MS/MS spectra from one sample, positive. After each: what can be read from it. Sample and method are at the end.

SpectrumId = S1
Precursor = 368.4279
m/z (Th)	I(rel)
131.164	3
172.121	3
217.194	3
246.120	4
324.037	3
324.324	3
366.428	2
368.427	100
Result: Best ion formula, uncertain: C25H54N+. This scan alone may not settle the call. Observed at 8.4 min.

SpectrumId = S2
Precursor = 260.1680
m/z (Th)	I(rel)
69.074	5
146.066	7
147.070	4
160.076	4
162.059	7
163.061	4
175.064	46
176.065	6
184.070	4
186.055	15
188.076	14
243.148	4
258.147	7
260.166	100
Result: C16H22NO2+; most likely C16H21NO2 as [M+H]+. No structure assigned. Observed at 6.3 min.

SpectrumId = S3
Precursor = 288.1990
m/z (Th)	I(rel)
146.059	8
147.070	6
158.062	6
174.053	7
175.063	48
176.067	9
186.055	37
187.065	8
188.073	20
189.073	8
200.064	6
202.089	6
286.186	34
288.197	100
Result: Reads as magnesium adduct ion (MgC14H29N2ONa+). Confidence 0.58. Observed at 6.8 min.

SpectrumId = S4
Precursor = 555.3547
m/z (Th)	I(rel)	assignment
169.049	8
187.059	6
211.128	23	C10H20NaO3+
212.135	4
239.163	18
357.185	26	C16H30NaO7+ loss of C12H22O2
358.191	5
385.218	8
387.238	4
409.291	36	C22H42NaO5+ loss of C6H10O4
410.301	10
411.306	6
535.334	3
555.351	100	precursor
Result: Tentatively CCCCCCCCCC(CC(=O)O)OC(=O)CC(CCCCCCC)OC1OC(C)C(O)C(O)C1O or a related isomer (C28H52O9, [M+Na]+). Class: Fatty Acyls. Confidence 0.51. Observed at 5.8 min.
Chance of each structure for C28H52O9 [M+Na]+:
  CCCCCCCCCC(CC(=O)O)OC(=O)CC(CCCCCCC)OC1OC(C)C(O)C(O)C1O 0.40
  CCCCCCCCCC(CC(=O)OC(CCCCCCC)CC(=O)O)OC1OC(C)C(O)C(O)C1O 0.15
  something else 0.45

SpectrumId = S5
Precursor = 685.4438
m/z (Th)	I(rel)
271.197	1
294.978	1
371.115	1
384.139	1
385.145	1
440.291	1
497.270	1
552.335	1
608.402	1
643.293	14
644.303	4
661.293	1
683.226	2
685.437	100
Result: Composition C42H63NaO4P+; not identified further. This ion alone may not settle the call. Observed at 7.0 min.

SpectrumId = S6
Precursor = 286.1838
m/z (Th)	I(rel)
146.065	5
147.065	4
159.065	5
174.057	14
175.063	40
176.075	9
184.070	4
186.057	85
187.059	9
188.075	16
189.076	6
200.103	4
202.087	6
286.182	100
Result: Reads as calcium adduct ion (CaC15H29NNa+). Confidence 0.79. Observed at 8.2 min.

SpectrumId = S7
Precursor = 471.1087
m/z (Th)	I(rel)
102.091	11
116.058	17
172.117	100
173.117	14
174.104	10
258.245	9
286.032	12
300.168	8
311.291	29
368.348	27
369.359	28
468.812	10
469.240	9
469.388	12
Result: Composition C26H16N4NaO4+; not identified further. This ion alone may not settle the call. Observed at 7.6 min.

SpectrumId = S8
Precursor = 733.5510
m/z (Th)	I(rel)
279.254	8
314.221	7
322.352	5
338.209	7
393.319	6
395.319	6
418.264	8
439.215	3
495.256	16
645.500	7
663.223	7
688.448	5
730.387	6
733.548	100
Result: Best ion formula, uncertain: C39H78N2O8P+. This ion alone may not settle the call. Observed at 7.1 min.

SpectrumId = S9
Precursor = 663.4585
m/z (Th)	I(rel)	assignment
327.086	11
363.177	11	C27H23O+
383.135	17
439.206	85	C26H32O4P+
440.206	29
495.269	100	C30H40O4P+ loss of C12H24
496.266	60
497.253	11
551.322	66	C34H48O4P+ loss of C8H16
552.328	21
553.335	10
607.405	20
608.407	19
619.434	9	C40H60O3P+ loss of C2H4O
Result: Likely Tris(2,4-di-tert-butylphenyl)phosphate, CC(C)(C)c1ccc(OP(=O)(Oc2ccc(C(C)(C)C)cc2C(C)(C)C)Oc2ccc(C(C)(C)C)cc2C(C)(C)C)c(C(C)(C)C)c1 (C42H63O4P, [M+H]+). Class: Organic phosphoric acids and derivatives. Confidence 0.80. Observed at 8.5 min.
Chance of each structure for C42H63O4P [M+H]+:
  Tris(2,4-di-tert-butylphenyl)phosphate, CC(C)(C)c1ccc(OP(=O)(Oc2ccc(C(C)(C)C)cc2C(C)(C)C)Oc2ccc(C(C)(C)C)cc2C(C)(C)C)c(C(C)(C)C)c1 0.80
  something else 0.20

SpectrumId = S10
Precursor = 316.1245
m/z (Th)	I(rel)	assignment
98.998	9
123.088	11
126.011	13	C6H5ClN+ loss of C11H14N2O
154.017	40	C6H5ClN3+ loss of C11H14O
156.014	17
175.060	13
197.084	35	C10H14ClN2+ loss of C7H5NO
233.058	10
260.058	100	C13H11ClN3O+ loss of C4H8
261.065	11
262.058	27
301.230	12
314.208	20
316.121	79	precursor
Result: [M+H]+ of C17H18ClN3O; best candidate, uncertain: Bumetrizole, Cc1cc(-n2nc3ccc(Cl)cc3n2)c(O)c(C(C)(C)C)c1. Confidence 0.56. Observed at 6.9 min.
Chance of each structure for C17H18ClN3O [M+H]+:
  Bumetrizole, Cc1cc(-n2nc3ccc(Cl)cc3n2)c(O)c(C(C)(C)C)c1 0.56
  something else 0.44

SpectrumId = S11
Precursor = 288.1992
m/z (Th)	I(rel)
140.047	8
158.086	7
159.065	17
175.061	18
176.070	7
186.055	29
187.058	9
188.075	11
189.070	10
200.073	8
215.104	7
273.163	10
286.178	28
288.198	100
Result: Best ion formula, uncertain: C18H26NO2+. This scan alone may not settle the call. Observed at 8.6 min.

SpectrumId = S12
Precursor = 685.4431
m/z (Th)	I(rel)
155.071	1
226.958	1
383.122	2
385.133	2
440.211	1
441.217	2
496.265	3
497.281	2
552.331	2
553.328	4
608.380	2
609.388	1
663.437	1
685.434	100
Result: Best ion formula, uncertain: C42H63NaO4P+. This ion alone may not settle the call. Observed at 8.5 min.

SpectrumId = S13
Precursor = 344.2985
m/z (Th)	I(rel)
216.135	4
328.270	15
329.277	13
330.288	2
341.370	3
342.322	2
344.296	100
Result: Best ion formula, uncertain: C23H38NO+. This scan alone may not settle the call. Observed at 7.3 min.

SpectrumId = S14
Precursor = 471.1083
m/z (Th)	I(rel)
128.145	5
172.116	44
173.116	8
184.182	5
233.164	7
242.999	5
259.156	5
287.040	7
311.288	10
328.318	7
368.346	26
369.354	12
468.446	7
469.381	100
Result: Best ion formula, uncertain: C26H16N4NaO4+. This ion alone may not settle the call. Some main peaks are unassigned, so the spectrum may be mixed. Observed at 7.2 min.

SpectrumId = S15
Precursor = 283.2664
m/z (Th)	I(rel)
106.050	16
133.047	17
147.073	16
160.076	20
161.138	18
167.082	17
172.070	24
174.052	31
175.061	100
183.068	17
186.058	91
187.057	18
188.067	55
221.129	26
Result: Best ion formula, uncertain: C18H35O2+. This scan alone may not settle the call. Some main peaks are unassigned, so the spectrum may be mixed. Observed at 6.4 min.

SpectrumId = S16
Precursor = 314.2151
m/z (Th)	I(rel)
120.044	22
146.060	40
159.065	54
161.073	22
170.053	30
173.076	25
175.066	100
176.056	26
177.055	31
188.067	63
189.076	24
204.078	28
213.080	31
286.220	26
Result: Best ion formula, uncertain: C20H28NO2+. This scan alone may not settle the call. Observed at 6.3 min.

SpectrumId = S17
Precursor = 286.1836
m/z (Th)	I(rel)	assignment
146.055	5
147.065	15
169.082	4
175.064	42
186.055	74	C11H8NO2+ loss of C7H16
188.072	11	C11H10NO2+ loss of C7H14
190.085	5	C11H12NO2+ loss of C7H12
198.084	5
201.078	9
202.079	6
214.077	7
228.093	5
270.180	6
286.183	100	precursor
Result: C18H24NO2+; most likely C18H23NO2 as [M+H]+. No structure assigned. This scan alone may not settle the call. Confidence 0.73. Observed at 7.6 min.
Chance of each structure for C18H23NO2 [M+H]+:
  1-hydroxy-2-(non-1-en-1-yl)quinolin-4-one, CCCCCCCC=Cc1cc(=O)c2ccccc2n1O 0.27
  CCCCCCCC=Cc1[nH]c2ccccc2c(=O)c1O (in silico) 0.05
  something else 0.68

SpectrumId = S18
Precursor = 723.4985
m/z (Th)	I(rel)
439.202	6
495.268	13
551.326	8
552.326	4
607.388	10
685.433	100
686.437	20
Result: Best ion formula, uncertain: C39H73NaO8P+. This ion alone may not settle the call. Some main peaks are unassigned, so the spectrum may be mixed. Observed at 7.4 min.

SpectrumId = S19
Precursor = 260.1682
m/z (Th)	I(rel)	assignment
120.045	4	C7H6NO+ loss of C9H16O
142.062	4
146.063	21
147.068	20
148.072	4
174.058	6
175.064	55
176.074	13
186.059	8
188.072	14	C11H10NO2+ loss of C5H12
189.075	5
215.124	4
258.145	5
260.165	100	precursor
Result: [M+H]+ of C16H21NO2; best candidate, uncertain: 2-heptyl-3-hydroxy-4(1H)-Quinolone, CCCCCCCc1nc2ccccc2c(O)c1O. Confidence 0.66. Observed at 8.3 min.
Chance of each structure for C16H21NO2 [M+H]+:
  2-heptyl-3-hydroxy-4(1H)-Quinolone, CCCCCCCc1nc2ccccc2c(O)c1O 0.66
  something else 0.34

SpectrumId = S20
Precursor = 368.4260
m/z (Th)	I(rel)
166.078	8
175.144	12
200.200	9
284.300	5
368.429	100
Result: Best ion formula, uncertain: C25H54N+. This scan alone may not settle the call. Observed at 7.5 min.

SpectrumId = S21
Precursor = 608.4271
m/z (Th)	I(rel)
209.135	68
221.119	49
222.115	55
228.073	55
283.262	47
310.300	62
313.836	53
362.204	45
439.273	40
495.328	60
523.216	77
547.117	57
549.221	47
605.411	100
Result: Best ion formula, uncertain: C31H63NO8P+. This scan alone may not settle the call. Observed at 7.9 min.

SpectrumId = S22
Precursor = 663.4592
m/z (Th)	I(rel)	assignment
327.082	9
328.070	6
363.167	6
383.143	33	C22H24O4P+
384.147	9
439.203	54	C26H32O4P+
440.207	11
495.266	100	C30H40O4P+ loss of C12H24
496.268	34
497.273	7
551.327	76	C34H48O4P+ loss of C8H16
552.328	29
607.388	23	C38H56O4P+ loss of C4H8
608.389	6
Result: Likely Tris(2,4-di-tert-butylphenyl)phosphate, CC(C)(C)c1ccc(OP(=O)(Oc2ccc(C(C)(C)C)cc2C(C)(C)C)Oc2ccc(C(C)(C)C)cc2C(C)(C)C)c(C(C)(C)C)c1 (C42H63O4P, [M+H]+). Class: Organic phosphoric acids and derivatives. Confidence 0.83. Observed at 6.9 min.
Chance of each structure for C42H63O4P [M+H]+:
  Tris(2,4-di-tert-butylphenyl)phosphate, CC(C)(C)c1ccc(OP(=O)(Oc2ccc(C(C)(C)C)cc2C(C)(C)C)Oc2ccc(C(C)(C)C)cc2C(C)(C)C)c(C(C)(C)C)c1 0.83
  something else 0.17

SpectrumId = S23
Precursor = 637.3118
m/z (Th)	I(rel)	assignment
147.124	12
260.994	8
295.115	10
337.027	47
338.022	8
393.085	31	C15H23O8P2+
394.087	12
469.111	15
525.181	45	C25H35O8P2+ loss of C8H16
526.187	10
581.243	100	C29H43O8P2+ loss of C4H8
582.245	35
606.401	9
637.310	27	precursor
Result: Best ion formula, uncertain: C33H51O8P2+. Confidence 0.58. Observed at 6.2 min.
Chance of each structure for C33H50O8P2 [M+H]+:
  CC(C)(C)c1ccc(OP2(=O)OCC3(CO2)COP(=O)(Oc2ccc(C(C)(C)C)cc2C(C)(C)C)OC3)c(C(C)(C)C)c1 0.47
  something else 0.53

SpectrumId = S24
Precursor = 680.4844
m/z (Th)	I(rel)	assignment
383.143	20	C22H24O4P+
384.152	15
439.200	71	C26H32O4P+
440.211	20
495.264	100	C30H40O4P+ loss of C12H27N
496.262	43	C29H39NO4P+ loss of C13H28
551.325	60	C34H48O4P+ loss of C8H19N
552.328	35	C33H47NO4P+ loss of C9H20
553.324	15
607.403	50
608.387	24	C37H55NO4P+ loss of C5H12
621.317	17
643.296	22
663.458	32	C42H64O4P+ loss of NH3
Result: Best ion formula, uncertain: C42H67NO4P+. This scan alone may not settle the call. Confidence 0.67. Observed at 7.0 min.

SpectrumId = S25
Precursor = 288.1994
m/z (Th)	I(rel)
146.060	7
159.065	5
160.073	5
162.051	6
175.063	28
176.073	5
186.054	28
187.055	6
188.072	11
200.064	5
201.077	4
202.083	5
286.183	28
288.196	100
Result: Reads as magnesium adduct ion (MgC14H29N2ONa+). Confidence 0.58. Observed at 8.2 min.

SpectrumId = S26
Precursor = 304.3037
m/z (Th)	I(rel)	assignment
91.059	7
105.081	7
175.059	17
176.081	7
202.079	8
212.237	100	C14H30N+ loss of C7H8
213.233	10
302.188	5
304.304	18
Result: Best ion formula, uncertain: C21H38N+. This scan alone may not settle the call. Confidence 0.62. Observed at 8.0 min.

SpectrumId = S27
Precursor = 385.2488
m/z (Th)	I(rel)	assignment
102.012	22
118.974	6	C2H3N2S2+
160.996	47
162.993	4
273.119	100	C11H21N4S2+ loss of C8H16
274.124	16
275.118	9
385.244	35	precursor
Result: C19H37N4S2+; most likely C19H36N4S2 as [M+H]+. No structure assigned. Confidence 0.71. Observed at 7.2 min.
Chance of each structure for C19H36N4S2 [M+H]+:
  6-(dioctylamino)-1H-1,3,5-triazine-2,4-dithione, CCCCCCCCN(CCCCCCCC)c1nc(=S)[nH]c(=S)[nH]1 0.10
  6-[bis(2-ethylhexyl)amino]-1H-1,3,5-triazine-2,4-dithione, CCCCC(CC)CN(CC(CC)CCCC)c1nc(=S)[nH]c(=S)[nH]1 0.06
  something else 0.84

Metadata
Organism or sample type: Pseudomonas aeruginosa
MS platform: microTOF LC
Study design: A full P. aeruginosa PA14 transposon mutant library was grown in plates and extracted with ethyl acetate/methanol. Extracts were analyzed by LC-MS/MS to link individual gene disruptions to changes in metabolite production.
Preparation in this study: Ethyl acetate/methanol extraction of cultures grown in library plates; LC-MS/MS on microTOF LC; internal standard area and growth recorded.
Strain: PA14
Extract: ethyl acetate/methanol
Genotype: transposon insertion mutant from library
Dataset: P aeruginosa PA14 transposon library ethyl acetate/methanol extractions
